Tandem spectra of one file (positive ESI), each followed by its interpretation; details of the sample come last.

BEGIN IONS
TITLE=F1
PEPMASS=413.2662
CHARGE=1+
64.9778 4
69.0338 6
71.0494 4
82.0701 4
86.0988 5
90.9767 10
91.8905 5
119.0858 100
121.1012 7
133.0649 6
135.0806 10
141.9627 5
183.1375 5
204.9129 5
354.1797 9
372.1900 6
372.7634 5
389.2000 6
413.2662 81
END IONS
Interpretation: Tentatively 7alpha-hydroxy-3-oxo-5beta-cholan-24-oate, CC(CCC(=O)O)C1CCC2C3C(O)CC4CC(=O)CCC4(C)C3CCC12C or a related isomer (C24H38O4, [M+Na]+). Retention time: 5.0 min.
Annotated peaks: 413.2662: precursor; 183.1375: C11H19O2+; 135.0806: C9H11O+; 133.0649: C9H9O+; 121.1012: C9H13+; 119.0858: C9H11+; 71.0494: C4H7O+; 69.0338: C4H5O+
Chance of each structure for C24H38O4 [M+Na]+: 7alpha-hydroxy-3-oxo-5beta-cholan-24-oate, CC(CCC(=O)O)C1CCC2C3C(O)CC4CC(=O)CCC4(C)C3CCC12C 25%; CC(CCC(=O)O)C1CCC2C3CC(=O)C4CC(O)CCC4(C)C3CCC12C 17%; Apocholic acid, CC(CCC(=O)O)C1CCC2=C3CCC4CC(O)CCC4(C)C3CC(O)C21C 13%; 3beta-Hydroxy-11-oxo-5beta-cholan-24-oic Acid, CC(CCC(=O)O)C1CCC2C3CCC4CC(O)CCC4(C)C3C(=O)CC12C 7%; not listed 38%

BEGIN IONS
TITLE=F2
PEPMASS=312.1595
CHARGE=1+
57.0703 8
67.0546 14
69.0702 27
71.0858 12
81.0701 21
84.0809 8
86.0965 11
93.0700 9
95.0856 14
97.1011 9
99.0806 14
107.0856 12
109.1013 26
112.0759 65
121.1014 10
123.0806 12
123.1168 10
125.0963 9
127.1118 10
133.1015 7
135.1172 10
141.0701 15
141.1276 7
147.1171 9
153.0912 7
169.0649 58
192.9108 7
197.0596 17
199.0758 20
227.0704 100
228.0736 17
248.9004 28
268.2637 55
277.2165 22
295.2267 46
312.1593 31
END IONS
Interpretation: [M+H]+ of C19H21NO3; best candidate, uncertain: Piperettine, O=C(C=CC=CC=Cc1ccc2c(c1)OCO2)N1CCCCC1. Likely class: Benzodioxoles. Retention time: 5.0 min.
Annotated peaks: 312.1593: precursor; 227.0704: C14H11O3+ (loss of C5H11N); 199.0758: C13H11O2+; 197.0596: C13H9O2+; 169.0649: C12H9O+; 153.0912: C9H13O2+; 147.1171: C11H15+; 141.1276: C9H17O+; 141.0701: C11H9+; 135.1172: C10H15+; 133.1015: C10H13+; 127.1118: C8H15O+; 125.0963: C8H13O+; 123.1168: C9H15+; 123.0806: C8H11O+; 121.1014: C9H13+; 112.0759: C6H10NO+; 109.1013: C8H13+; 107.0856: C8H11+; 99.0806: C6H11O+; 97.1011: C7H13+; 95.0856: C7H11+; 93.0700: C7H9+; 86.0965: C5H12N+; 84.0809: C5H10N+; 81.0701: C6H9+; 71.0858: C5H11+; 69.0702: C5H9+; 67.0546: C5H7+; 57.0703: C4H9+
Chance of each structure for C19H21NO3 [M+H]+: Piperettine, O=C(C=CC=CC=Cc1ccc2c(c1)OCO2)N1CCCCC1 52%; not listed 48%

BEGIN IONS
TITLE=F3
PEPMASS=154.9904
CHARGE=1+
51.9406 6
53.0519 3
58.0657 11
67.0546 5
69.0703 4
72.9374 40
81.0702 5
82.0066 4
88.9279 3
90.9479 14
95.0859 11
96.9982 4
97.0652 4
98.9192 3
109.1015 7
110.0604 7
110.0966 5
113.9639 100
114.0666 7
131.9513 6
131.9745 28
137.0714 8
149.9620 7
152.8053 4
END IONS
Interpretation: Reads as inorganic or metal-containing ion. Retention time: 5.0 min.

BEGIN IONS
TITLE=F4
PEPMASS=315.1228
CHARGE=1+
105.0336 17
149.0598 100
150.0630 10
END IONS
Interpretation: [M+H]+ of C18H18O5, probably Diethylene glycol dibenzoate, O=C(OCCOCCOC(=O)c1ccccc1)c1ccccc1. Retention time: 5.0 min.
Annotated peaks: 149.0598: C9H9O2+ (piece *CCOC(=O)c1ccccc1); 105.0336: C7H5O+ benzoyl
Chance of each structure for C18H18O5 [M+H]+: Diethylene glycol dibenzoate, O=C(OCCOCCOC(=O)c1ccccc1)c1ccccc1 84%; not listed 16%

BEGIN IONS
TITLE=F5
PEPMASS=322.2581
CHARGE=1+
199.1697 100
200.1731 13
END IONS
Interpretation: Ion C16H36NO5+, likely [M+NH4]+ of C16H32O5; structure open. Some main peaks are unassigned, so the spectrum may be mixed. Retention time: 5.0 min.

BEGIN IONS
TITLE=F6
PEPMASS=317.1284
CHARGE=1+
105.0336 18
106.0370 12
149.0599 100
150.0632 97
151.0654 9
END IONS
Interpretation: Formula candidates: C12H21N4O4S+ 0.14. Retention time: 5.1 min.

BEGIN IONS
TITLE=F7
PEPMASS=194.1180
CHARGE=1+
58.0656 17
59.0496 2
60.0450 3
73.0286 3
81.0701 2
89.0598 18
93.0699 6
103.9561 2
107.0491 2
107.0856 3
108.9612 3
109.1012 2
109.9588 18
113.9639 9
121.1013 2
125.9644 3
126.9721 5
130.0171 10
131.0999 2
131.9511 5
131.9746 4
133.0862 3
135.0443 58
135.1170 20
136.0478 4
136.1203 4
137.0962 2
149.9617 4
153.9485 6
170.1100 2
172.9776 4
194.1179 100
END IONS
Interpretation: Ion formula probably C11H16NO2+. Retention time: 5.1 min.
Annotated peaks: 194.1179: precursor; 137.0962: C9H13O+ (loss of C2H3NO); 135.1170: C10H15+ (loss of CHNO2); 135.0443: C8H7O2+ (loss of C3H9N); 121.1013: C9H13+ (loss of C2H3NO2); 109.1012: C8H13+ (loss of C3H3NO2); 107.0856: C8H11+ (loss of C3H5NO2); 93.0699: C7H9+; 73.0286: C3H5O2+; 60.0450: C2H6NO+; 58.0656: C3H8N+
Chance of each structure: (4-carboxyphenyl)methyl-trimethylazanium, C[N+](C)(C)Cc1ccc(C(=O)O)cc1 as [M]+ 25%; 1,3-Benzodioxolylbutanamine, CCC(N)Cc1ccc2c(c1)OCO2 as [M+H]+ 8%; not listed 67%

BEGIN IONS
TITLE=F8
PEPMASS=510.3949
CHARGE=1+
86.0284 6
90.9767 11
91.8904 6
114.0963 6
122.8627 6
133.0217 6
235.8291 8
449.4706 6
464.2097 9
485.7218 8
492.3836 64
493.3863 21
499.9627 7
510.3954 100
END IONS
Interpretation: Ion formula probably C33H52NO3+. Retention time: 5.1 min.
Annotated peaks: 510.3954: precursor; 492.3836: C33H50NO2+ (loss of H2O)
Chance of each structure for C33H51NO3 [M+H]+: CC1CCC2N(C1)CC1C3CC4C5(CCC6CCC7CC64C(CC7O)C(O)C5)C3CC3CCCC2(O)C31 12%; CC1CCC2N(C1)CC1C3CC4C5(CCC6CCC7C(O)CCC64C7C(O)C5)C3CC3CCCC2(O)C31 3%; not listed 85%

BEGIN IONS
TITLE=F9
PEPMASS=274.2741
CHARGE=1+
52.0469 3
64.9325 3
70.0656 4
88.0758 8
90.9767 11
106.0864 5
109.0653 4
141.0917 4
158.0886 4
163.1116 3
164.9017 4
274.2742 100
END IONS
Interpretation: Ion formula probably C16H36NO2+. Retention time: 5.1 min.

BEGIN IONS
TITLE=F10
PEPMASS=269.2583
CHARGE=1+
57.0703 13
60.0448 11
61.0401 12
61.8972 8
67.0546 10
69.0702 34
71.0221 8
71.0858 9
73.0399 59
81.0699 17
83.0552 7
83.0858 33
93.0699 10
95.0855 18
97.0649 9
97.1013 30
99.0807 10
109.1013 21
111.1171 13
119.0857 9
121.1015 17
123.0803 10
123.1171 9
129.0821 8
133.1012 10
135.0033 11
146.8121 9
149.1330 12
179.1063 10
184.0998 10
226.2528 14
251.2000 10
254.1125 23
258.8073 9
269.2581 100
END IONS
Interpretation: Ion C16H33N2O+, likely [M+H]+ of C16H32N2O; structure open. Retention time: 5.1 min.
Annotated peaks: 269.2581: precursor; 226.2528: C15H32N+ (loss of HNCO); 133.1012: C10H13+; 123.1171: C9H15+; 123.0803: C8H11O+; 121.1015: C9H13+; 119.0857: C9H11+; 111.1171: C8H15+; 109.1013: C8H13+; 99.0807: C6H11O+; 97.1013: C7H13+; 97.0649: C6H9O+; 95.0855: C7H11+; 93.0699: C7H9+; 83.0858: C6H11+; 81.0699: C6H9+; 73.0399: C2H5N2O+; 71.0858: C5H11+; 69.0702: C5H9+; 67.0546: C5H7+; 60.0448: C2H6NO+; 57.0703: C4H9+

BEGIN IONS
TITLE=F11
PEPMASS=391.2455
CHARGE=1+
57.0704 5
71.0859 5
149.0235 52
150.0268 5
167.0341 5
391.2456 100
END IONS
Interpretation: Ion formula probably C21H36NaO5+. Another ion of the same compound would help confirm this. Retention time: 5.1 min.
Annotated peaks: 391.2456: precursor; 167.0341: C8H7O4+; 149.0235: C8H5O3+; 71.0859: C5H11+; 57.0704: C4H9+

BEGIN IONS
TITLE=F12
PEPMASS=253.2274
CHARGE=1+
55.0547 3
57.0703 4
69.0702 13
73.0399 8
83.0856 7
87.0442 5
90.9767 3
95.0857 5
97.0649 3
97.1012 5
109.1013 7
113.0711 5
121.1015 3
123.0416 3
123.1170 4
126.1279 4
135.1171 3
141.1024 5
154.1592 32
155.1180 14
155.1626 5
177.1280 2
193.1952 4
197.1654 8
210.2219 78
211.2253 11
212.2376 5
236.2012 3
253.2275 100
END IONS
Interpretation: Ion formula probably C15H29N2O+. Retention time: 5.2 min.
Annotated peaks: 253.2275: precursor; 210.2219: C14H28N+ (loss of HNCO); 197.1654: C11H21N2O+ (loss of C4H8); 193.1952: C14H25+ (loss of CH4N2O); 155.1180: C8H15N2O+ (loss of C7H14); 154.1592: C10H20N+ (loss of C5H9NO); 141.1024: C7H13N2O+; 126.1279: C8H16N+; 123.1170: C9H15+; 113.0711: C5H9N2O+; 109.1013: C8H13+; 97.1012: C7H13+; 95.0857: C7H11+; 83.0856: C6H11+; 73.0399: C2H5N2O+; 69.0702: C5H9+; 57.0703: C4H9+; 55.0547: C4H7+

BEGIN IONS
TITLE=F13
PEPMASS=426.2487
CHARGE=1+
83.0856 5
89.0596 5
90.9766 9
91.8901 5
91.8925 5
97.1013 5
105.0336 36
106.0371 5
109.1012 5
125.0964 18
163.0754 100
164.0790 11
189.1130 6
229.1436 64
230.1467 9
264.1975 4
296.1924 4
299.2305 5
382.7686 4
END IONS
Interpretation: Ion C22H36NO7+, likely [M+NH4]+ of C22H32O7; structure open. Retention time: 5.2 min.
Annotated peaks: 264.1975: C16H26NO2+; 229.1436: C12H21O4+; 189.1130: C9H17O4+; 163.0754: C10H11O2+; 125.0964: C8H13O+; 109.1012: C8H13+; 105.0336: C7H5O+; 97.1013: C7H13+; 89.0596: C4H9O2+; 83.0856: C6H11+

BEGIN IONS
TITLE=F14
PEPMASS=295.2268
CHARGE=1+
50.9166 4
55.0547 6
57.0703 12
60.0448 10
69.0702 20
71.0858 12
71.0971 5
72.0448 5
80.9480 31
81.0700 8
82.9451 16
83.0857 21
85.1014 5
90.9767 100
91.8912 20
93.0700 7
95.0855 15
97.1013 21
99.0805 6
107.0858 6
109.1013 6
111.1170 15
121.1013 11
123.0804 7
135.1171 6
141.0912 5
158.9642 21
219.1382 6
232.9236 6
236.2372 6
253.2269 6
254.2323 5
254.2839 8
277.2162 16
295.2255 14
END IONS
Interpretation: Ion C18H31O3+, likely [M+H]+ of C18H30O3; structure open. Some main peaks are unassigned, so the spectrum may be mixed. Retention time: 5.2 min.

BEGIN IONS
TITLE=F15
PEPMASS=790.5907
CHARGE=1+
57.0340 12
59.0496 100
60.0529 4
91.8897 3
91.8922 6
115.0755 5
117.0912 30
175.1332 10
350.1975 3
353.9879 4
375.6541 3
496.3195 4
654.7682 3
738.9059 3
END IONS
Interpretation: [M+NH4]+ of C39H80O14, probably CC(O)COC(C)COC(C)COC(C)COC(C)COC(C)COC(C)COC(C)COC(C)COC(C)COC(C)COC(C)COC(C)CO. Likely class: Organooxygen compounds. Retention time: 5.2 min.
Annotated peaks: 175.1332: C9H19O3+; 117.0912: C6H13O2+; 115.0755: C6H11O2+; 59.0496: C3H7O+; 57.0340: C3H5O+
Chance of each structure for C39H80O14 [M+NH4]+: CC(O)COC(C)COC(C)COC(C)COC(C)COC(C)COC(C)COC(C)COC(C)COC(C)COC(C)COC(C)COC(C)CO 75%; not listed 25%

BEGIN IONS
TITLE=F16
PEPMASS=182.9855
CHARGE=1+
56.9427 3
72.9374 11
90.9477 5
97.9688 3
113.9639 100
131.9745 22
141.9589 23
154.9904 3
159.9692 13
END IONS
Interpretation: Reads as inorganic or metal-containing ion. Retention time: 5.2 min.

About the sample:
Organism: Homo sapiens
MS platform: Q Exactive
Study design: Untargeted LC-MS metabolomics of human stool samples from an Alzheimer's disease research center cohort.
Sample: material: stool
Dataset: U19 Stanford ADRC Samples
Tags: metabolomics, stool samples
